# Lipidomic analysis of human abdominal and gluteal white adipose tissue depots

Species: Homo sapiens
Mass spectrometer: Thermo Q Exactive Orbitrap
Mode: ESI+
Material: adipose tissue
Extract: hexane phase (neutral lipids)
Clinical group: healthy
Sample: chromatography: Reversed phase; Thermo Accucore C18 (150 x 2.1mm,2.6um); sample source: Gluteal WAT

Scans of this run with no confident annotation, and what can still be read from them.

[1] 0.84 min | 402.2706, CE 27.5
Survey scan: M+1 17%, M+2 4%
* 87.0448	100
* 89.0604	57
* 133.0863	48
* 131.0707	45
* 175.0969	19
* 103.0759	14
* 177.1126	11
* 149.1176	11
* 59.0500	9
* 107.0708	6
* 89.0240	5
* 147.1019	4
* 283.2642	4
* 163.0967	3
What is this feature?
Likely formula C17H36O9 ([M+NH4]+, ion C17H40NO9+).
Ranked candidates for C17H36O9 [M+NH4]+: 0.28 COCCOCCOCCOCCOCCOCCOCCOCCO; 0.72 none of these
Assigned peaks: 59.0500: C3H7O+; 87.0448: C4H7O2+; 89.0240: C3H5O3+; 89.0604: C4H9O2+; 103.0759: C5H11O2+; 107.0708: C4H11O3+; 131.0707: C6H11O3+; 133.0863: C6H13O3+; 147.1019: C7H15O3+; 175.0969: C8H15O4+; 177.1126: C8H17O4+

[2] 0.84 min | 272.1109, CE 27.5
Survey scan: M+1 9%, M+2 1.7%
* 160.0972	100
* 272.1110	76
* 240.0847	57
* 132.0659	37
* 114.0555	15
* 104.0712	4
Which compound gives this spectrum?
Formula candidates: C10H19NNaO6+ (score 0.71, explains 100%). If right, neutral C10H19NO6, [M+Na]+. Assuming C10H19NNaO6+: assigned ions: 240.0847 C9H15NNaO5+, 160.0972 C7H14NO3+, 132.0659 C5H10NO3+, 114.0555 C5H8NO2+, 104.0712 C4H10NO2+. Losses from the precursor: CH4O to 240.0847.

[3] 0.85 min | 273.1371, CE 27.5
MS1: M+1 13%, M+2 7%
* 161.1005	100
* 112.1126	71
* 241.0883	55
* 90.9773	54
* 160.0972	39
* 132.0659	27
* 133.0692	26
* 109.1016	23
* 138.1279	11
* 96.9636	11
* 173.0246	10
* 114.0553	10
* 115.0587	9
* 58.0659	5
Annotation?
Fragments with one fitting formula: 138.1279 C9H16N+, 114.0553 C5H8NO2+, 112.1126 C7H14N+, 109.1016 C8H13+, 58.0659 C3H8N+.

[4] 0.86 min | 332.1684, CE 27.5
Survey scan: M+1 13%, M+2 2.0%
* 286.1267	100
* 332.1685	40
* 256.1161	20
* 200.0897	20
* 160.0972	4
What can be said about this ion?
Formula candidates: C13H27NNaO7+ (score 0.62, explains 100%); C19H26NO2S+ (score 0.24, explains 62%). If right, neutral C13H27NO7, [M+Na]+. Assuming C13H27NNaO7+: assigned ions: 286.1267 C11H21NNaO6+, 256.1161 C10H19NNaO5+, 200.0897 C7H15NNaO4+. Losses from the precursor: C2H6O to 286.1267.

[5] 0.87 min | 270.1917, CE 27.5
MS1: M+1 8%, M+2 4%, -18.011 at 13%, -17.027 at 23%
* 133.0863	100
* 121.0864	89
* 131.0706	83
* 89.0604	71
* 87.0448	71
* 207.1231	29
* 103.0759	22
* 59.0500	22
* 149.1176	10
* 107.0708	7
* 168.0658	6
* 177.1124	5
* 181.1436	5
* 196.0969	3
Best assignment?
Likely formula C11H24O6 ([M+NH4]+, ion C11H28NO6+).
Assigned peaks: 59.0500: C3H7O+; 87.0448: C4H7O2+ (loss of C7H21NO4); 89.0604: C4H9O2+ (loss of C7H19NO4); 103.0759: C5H11O2+ (loss of C6H17NO4); 107.0708: C4H11O3+ (loss of C7H17NO3); 131.0706: C6H11O3+ (loss of C5H17NO3); 133.0863: C6H13O3+ (loss of C5H15NO3); 177.1124: C8H17O4+ (loss of C3H11NO2); 207.1231: C9H19O5+ (loss of C2H9NO)

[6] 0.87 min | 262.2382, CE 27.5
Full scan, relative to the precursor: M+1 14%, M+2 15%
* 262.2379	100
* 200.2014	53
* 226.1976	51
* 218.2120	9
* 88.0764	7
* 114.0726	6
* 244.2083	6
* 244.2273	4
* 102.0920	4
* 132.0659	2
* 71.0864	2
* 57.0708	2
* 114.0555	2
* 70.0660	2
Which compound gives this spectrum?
Best ion formula, uncertain: C14H32NO3+. A better scan would help confirm this.
Ranked candidates for C14H31NO3 [M+H]+: 0.34 N,N-bis(2-hydroxyethyl)decan-1-amine oxide, CCCCCCCCCC[N+]([O-])(CCO)CCO; 0.66 none of these
Assigned peaks: 88.0764: C4H10NO+ (loss of C10H22O2); 102.0920: C5H12NO+ (loss of C9H20O2); 200.2014: C12H26NO+ (loss of C2H6O2); 218.2120: C12H28NO2+ (loss of C2H4O); 244.2273: C14H30NO2+ (loss of H2O); 262.2379: precursor

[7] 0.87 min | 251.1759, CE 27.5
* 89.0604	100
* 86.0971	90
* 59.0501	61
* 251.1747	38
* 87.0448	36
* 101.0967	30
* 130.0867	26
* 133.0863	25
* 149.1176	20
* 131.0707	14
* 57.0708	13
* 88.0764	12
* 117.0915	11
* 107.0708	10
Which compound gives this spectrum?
[M+H]+ of C14H22N2O2; best candidate, uncertain: Lidocaine-N-Oxide, CC[N+]([O-])(CC)CC(=O)Nc1c(C)cccc1C. A better scan would help confirm this. The spectrum may be mixed.
Ranked candidates for C14H22N2O2 [M+H]+: 0.51 Lidocaine-N-Oxide, CC[N+]([O-])(CC)CC(=O)Nc1c(C)cccc1C; 0.04 3-Hydroxylidocaine, CCN(CC)CC(=O)Nc1c(C)ccc(O)c1C; 0.45 none of these
Assigned peaks: 57.0708: C4H9+ (loss of C10H14N2O2); 59.0501: C3H7O+ (loss of C11H16N2O); 86.0971: C5H12N+ (loss of C9H11NO2); 87.0448: C4H7O2+ (loss of C10H16N2); 88.0764: C4H10NO+ (loss of C10H13NO); 101.0967: C6H13O+ (loss of C8H10N2O); 117.0915: C6H13O2+ (loss of C8H10N2); 130.0867: C6H12NO2+ (loss of C8H11N); 251.1747: precursor

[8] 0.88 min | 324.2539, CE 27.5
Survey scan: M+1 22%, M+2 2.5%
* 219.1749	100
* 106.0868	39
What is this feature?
[M+H]+ of C19H33NO3; best candidate, uncertain: 4-[[bis(2-hydroxyethyl)amino]methyl]-2,6-ditert-butylphenol, CC(C)(C)c1cc(CN(CCO)CCO)cc(C(C)(C)C)c1O. Class: Benzene and substituted derivatives.
Ranked candidates for C19H33NO3 [M+H]+: 0.62 4-[[bis(2-hydroxyethyl)amino]methyl]-2,6-ditert-butylphenol, CC(C)(C)c1cc(CN(CCO)CCO)cc(C(C)(C)C)c1O; 0.04 2-[[bis(2-hydroxyethyl)amino]methyl]-4,6-ditert-butylphenol, CC(C)(C)c1cc(CN(CCO)CCO)c(O)c(C(C)(C)C)c1; 0.04 CC(C)(C)CC(C)(C)c1ccc(O)c(CN(CCO)CCO)c1; 0.30 none of these
Assigned peaks: 106.0868: C4H12NO2+; 219.1749: C15H23O+ (loss of C4H11NO2)

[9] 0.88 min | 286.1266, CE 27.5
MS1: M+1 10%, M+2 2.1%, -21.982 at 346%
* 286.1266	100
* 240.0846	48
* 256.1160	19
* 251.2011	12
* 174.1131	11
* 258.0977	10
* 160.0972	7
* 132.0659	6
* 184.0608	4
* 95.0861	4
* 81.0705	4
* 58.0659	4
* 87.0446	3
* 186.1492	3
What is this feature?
Best ion formula, uncertain: C11H21NNaO6+. This ion alone may not settle the call.
Assigned peaks: 58.0659: C3H8N+; 81.0705: C6H9+; 87.0446: C4H7O2+ (loss of C7H14NNaO4); 95.0861: C7H11+ (loss of C4H10NNaO6); 132.0659: C5H10NO3+ (loss of C6H11NaO3); 160.0972: C7H14NO3+ (loss of C4H7NaO3); 174.1131: C8H16NO3+ (loss of C3H5NaO3); 184.0608: C8H10NO4+ (loss of C3H11NaO2); 240.0846: C9H15NNaO5+ (loss of C2H6O); 256.1160: C10H19NNaO5+ (loss of CH2O); 286.1266: precursor

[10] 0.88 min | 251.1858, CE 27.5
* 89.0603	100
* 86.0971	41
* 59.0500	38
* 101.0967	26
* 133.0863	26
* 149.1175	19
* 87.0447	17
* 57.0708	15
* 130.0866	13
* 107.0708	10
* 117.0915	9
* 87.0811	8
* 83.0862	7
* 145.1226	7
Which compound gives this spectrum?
Fragments with one fitting formula: 133.0863 C6H13O3+, 117.0915 C6H13O2+, 107.0708 C4H11O3+, 101.0967 C6H13O+, 89.0603 C4H9O2+, 87.0811 C5H11O+, 86.0971 C5H12N+. The spectrum may be mixed.

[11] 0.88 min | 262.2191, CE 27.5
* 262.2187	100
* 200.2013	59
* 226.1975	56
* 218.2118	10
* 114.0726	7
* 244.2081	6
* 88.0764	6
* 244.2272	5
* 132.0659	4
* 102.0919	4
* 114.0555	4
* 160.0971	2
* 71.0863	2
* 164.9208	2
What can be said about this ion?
Best ion formula, uncertain: C14H30NO3+. What was isolated is the M+2 isotope of that ion. The spectrum may be mixed.

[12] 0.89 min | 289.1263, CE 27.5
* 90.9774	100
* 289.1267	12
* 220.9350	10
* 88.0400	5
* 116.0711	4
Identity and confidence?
Composition C11H22NaO7+; not identified further. This ion alone may not settle the call. Much of the strong signal is not assigned to this ion. The spectrum may be mixed.

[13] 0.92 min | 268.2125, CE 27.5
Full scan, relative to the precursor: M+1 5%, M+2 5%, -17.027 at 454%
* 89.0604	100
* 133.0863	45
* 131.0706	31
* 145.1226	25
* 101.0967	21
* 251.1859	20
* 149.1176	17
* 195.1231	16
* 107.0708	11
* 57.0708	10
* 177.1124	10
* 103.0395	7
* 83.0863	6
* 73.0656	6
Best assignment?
[M+NH4]+ of C12H26O5, probably Tetraethyleneglycol monobutyl ether, CCCCOCCOCCOCCOCCO.
Ranked candidates for C12H26O5 [M+NH4]+: 0.87 Tetraethyleneglycol monobutyl ether, CCCCOCCOCCOCCOCCO; 0.13 none of these
Assigned peaks: 57.0708: C4H9+; 73.0656: C4H9O+ (loss of C8H21NO4); 83.0863: C6H11+ (loss of C6H19NO5); 89.0604: C4H9O2+ (loss of C8H21NO3); 101.0967: C6H13O+ (loss of C6H17NO4); 103.0395: C4H7O3+ (loss of C8H23NO2); 107.0708: C4H11O3+ (loss of C8H19NO2); 131.0706: C6H11O3+ (loss of C6H19NO2); 133.0863: C6H13O3+ (loss of C6H17NO2); 145.1226: C8H17O2+ (loss of C4H13NO3); 195.1231: C8H19O5+ (loss of C4H11N); 251.1859: C12H27O5+ (loss of NH3)

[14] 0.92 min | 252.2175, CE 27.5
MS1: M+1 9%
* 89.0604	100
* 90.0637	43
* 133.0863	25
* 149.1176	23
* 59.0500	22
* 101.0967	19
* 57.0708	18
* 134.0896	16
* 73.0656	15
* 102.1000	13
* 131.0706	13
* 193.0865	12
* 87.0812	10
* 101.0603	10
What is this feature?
Likely formula C12H26O4 ([M+NH4]+, ion C12H30NO4+).
Assigned peaks: 57.0708: C4H9+ (loss of C8H21NO4); 59.0500: C3H7O+ (loss of C9H23NO3); 73.0656: C4H9O+ (loss of C8H21NO3); 87.0812: C5H11O+ (loss of C7H19NO3); 89.0604: C4H9O2+ (loss of C8H21NO2); 101.0603: C5H9O2+ (loss of C7H21NO2); 101.0967: C6H13O+ (loss of C6H17NO3); 131.0706: C6H11O3+ (loss of C6H19NO); 133.0863: C6H13O3+ (loss of C6H17NO)

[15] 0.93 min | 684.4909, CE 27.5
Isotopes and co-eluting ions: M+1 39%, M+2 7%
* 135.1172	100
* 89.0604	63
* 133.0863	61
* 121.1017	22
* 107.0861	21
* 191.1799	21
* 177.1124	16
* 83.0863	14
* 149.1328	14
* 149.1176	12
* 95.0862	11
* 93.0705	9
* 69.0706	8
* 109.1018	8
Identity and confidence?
Likely formula C34H66O12 ([M+NH4]+, ion C34H70NO12+).
Ranked candidates for C34H66O12 [M+NH4]+: 0.35 CC(C)CC(C)(C#CC(C)(CC(C)C)OCCOCCOCCOCCOCCO)OCCOCCOCCOCCOCCO; 0.65 none of these
Assigned peaks: 69.0706: C5H9+; 83.0863: C6H11+; 89.0604: C4H9O2+; 93.0705: C7H9+; 95.0862: C7H11+; 107.0861: C8H11+; 109.1018: C8H13+; 133.0863: C6H13O3+; 177.1124: C8H17O4+; 191.1799: C14H23+

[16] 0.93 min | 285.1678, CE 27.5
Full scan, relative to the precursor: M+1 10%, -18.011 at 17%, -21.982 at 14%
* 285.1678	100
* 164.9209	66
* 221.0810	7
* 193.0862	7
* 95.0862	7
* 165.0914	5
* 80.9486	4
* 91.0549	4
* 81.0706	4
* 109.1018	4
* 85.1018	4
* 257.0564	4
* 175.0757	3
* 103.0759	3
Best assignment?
Best ion formula, uncertain: C13H26NaO5+.

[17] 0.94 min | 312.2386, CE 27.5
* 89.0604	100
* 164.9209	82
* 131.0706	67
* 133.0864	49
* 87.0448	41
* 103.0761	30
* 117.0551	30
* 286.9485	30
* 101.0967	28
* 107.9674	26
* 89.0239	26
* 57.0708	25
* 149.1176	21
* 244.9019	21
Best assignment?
Best ion formula, uncertain: C14H34NO6+. The spectrum may be mixed.
Ranked candidates for C14H30O6 [M+NH4]+: 0.41 2-[2-[2-[2-(2-butoxyethoxy)ethoxy]ethoxy]ethoxy]ethanol, CCCCOCCOCCOCCOCCOCCO; 0.59 none of these
Assigned peaks: 57.0708: C4H9+; 87.0448: C4H7O2+; 89.0239: C3H5O3+; 89.0604: C4H9O2+; 101.0967: C6H13O+; 103.0761: C5H11O2+; 117.0551: C5H9O3+ (loss of C9H25NO3); 131.0706: C6H11O3+ (loss of C8H23NO3); 133.0864: C6H13O3+ (loss of C8H21NO3)

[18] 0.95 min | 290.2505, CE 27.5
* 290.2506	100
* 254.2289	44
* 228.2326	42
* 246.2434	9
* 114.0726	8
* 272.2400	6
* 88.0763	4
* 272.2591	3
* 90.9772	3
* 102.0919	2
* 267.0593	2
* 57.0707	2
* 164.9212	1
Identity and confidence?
Composition C16H34NO3+; not identified further. What was isolated is the M+2 isotope of that ion. The spectrum may be mixed.

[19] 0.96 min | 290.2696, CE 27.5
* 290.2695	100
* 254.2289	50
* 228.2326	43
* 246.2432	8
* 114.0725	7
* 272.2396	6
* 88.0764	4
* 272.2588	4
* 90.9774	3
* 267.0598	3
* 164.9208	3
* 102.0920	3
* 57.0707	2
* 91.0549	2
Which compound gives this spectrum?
Composition C16H36NO3+; not identified further. The spectrum may be mixed.

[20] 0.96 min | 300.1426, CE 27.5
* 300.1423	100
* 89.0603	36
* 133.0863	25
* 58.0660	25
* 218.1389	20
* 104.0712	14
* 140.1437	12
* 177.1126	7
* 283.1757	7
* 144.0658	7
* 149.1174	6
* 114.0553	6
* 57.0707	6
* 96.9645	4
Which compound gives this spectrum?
Fragments with one fitting formula: 144.0658 C6H10NO3+, 140.1437 C9H18N+, 133.0863 C6H13O3+, 114.0553 C5H8NO2+, 104.0712 C4H10NO2+, 89.0603 C4H9O2+, 57.0707 C4H9+. The spectrum may be mixed.

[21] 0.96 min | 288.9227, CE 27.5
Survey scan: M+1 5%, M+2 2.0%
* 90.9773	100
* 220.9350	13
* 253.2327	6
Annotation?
Reads as inorganic or metal-containing ion. A better scan would help confirm this.

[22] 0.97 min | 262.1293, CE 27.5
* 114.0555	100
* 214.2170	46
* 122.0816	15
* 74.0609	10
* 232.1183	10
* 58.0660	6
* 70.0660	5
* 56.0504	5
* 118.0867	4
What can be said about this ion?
Best ion formula, uncertain: C11H20NO6+. The spectrum may be mixed.
Assigned peaks: 56.0504: C3H6N+; 58.0660: C3H8N+; 70.0660: C4H8N+ (loss of C7H12O6); 74.0609: C3H8NO+ (loss of C8H12O5); 114.0555: C5H8NO2+ (loss of C6H12O4); 122.0816: C4H12NO3+ (loss of C7H8O3); 232.1183: C10H18NO5+ (loss of CH2O)

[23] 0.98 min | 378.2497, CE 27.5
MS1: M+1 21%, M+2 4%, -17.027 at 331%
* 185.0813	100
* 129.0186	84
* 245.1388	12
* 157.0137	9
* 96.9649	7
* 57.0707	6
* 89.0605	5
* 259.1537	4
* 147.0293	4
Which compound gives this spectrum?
[M+NH4]+ of C18H32O7, probably Tributyl citrate, CCCCOC(=O)CC(O)(CC(=O)OCCCC)C(=O)OCCCC.
Ranked candidates for C18H32O7 [M+NH4]+: 0.73 Tributyl citrate, CCCCOC(=O)CC(O)(CC(=O)OCCCC)C(=O)OCCCC; 0.05 tris(2-methylpropyl) 2-hydroxypropane-1,2,3-tricarboxylate, CC(C)COC(=O)CC(O)(CC(=O)OCC(C)C)C(=O)OCC(C)C; 0.03 dibutyl 2-(1-butylperoxyethenyl)-2-hydroxybutanedioate, C=C(OOCCCC)C(O)(CC(=O)OCCCC)C(=O)OCCCC; 0.19 none of these
Assigned peaks: 57.0707: C4H9+; 89.0605: C4H9O2+; 129.0186: C5H5O4+; 157.0137: C6H5O5+; 185.0813: C9H13O4+ (loss of C9H23NO3); 245.1388: C12H21O5+ (loss of C6H15NO2)

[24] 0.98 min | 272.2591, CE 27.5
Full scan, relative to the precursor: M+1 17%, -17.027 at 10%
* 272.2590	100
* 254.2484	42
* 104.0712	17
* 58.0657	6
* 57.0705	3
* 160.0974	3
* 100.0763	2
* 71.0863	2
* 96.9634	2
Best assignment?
[M+H]+ of C16H33NO2; a weak lead is 2-(Dodecyldimethylammonio)acetate, CCCCCCCCCCCC[N+](C)(C)CC(=O)[O-] or something close to it.
Ranked candidates for C16H33NO2 [M+H]+: 0.69 2-(Dodecyldimethylammonio)acetate, CCCCCCCCCCCC[N+](C)(C)CC(=O)[O-]; 0.31 none of these
Assigned peaks: 57.0705: C4H9+; 58.0657: C3H8N+; 71.0863: C5H11+; 100.0763: C5H10NO+ (loss of C11H24O); 104.0712: C4H10NO2+ (loss of C12H24); 254.2484: C16H32NO+ (loss of H2O); 272.2590: precursor

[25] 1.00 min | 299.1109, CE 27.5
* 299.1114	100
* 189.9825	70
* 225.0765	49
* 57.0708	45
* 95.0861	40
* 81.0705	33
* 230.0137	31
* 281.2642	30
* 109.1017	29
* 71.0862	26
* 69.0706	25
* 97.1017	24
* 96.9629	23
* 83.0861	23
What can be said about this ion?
Composition C12H20NaO7+; not identified further. A better scan would help confirm this. The spectrum may be mixed.
Assigned peaks: 57.0708: C4H9+; 69.0706: C5H9+; 71.0862: C5H11+; 81.0705: C6H9+; 83.0861: C6H11+; 95.0861: C7H11+; 97.1017: C7H13+; 109.1017: C8H13+ (loss of C4H7NaO7); 225.0765: C11H13O5+ (loss of CH7NaO2); 299.1114: precursor

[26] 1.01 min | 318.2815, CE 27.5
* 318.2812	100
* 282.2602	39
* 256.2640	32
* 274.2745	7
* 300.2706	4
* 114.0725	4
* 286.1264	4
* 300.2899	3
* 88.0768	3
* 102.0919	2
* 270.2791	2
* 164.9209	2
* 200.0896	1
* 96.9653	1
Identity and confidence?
Formula candidates: C18H37FNO2+ (score 0.12, explains 52%). Losses from the precursor: 2 H2O to 282.2602. The spectrum may be mixed.

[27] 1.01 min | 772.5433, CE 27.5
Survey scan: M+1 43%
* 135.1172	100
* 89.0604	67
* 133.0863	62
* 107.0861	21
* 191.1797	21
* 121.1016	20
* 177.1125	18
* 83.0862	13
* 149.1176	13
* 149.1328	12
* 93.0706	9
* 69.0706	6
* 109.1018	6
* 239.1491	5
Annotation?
Best ion formula, uncertain: C38H78NO14+. The call may need more than this one scan.
Assigned peaks: 69.0706: C5H9+; 83.0862: C6H11+; 89.0604: C4H9O2+; 93.0706: C7H9+; 107.0861: C8H11+; 109.1018: C8H13+; 133.0863: C6H13O3+; 177.1125: C8H17O4+; 191.1797: C14H23+; 239.1491: C10H23O6+

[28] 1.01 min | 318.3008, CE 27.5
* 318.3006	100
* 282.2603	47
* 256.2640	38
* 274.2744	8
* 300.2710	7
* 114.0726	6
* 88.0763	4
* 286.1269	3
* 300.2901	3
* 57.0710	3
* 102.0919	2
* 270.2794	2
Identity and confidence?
Composition C18H40NO3+; not identified further. The spectrum may be mixed.

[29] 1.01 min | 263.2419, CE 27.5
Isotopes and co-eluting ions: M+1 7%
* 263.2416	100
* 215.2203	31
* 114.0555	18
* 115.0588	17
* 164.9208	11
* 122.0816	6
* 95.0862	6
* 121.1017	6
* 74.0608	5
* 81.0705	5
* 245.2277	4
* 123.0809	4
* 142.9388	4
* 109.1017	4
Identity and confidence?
Best ion formula, uncertain: C14H32NO3+. What was isolated is the M+1 isotope of that ion.
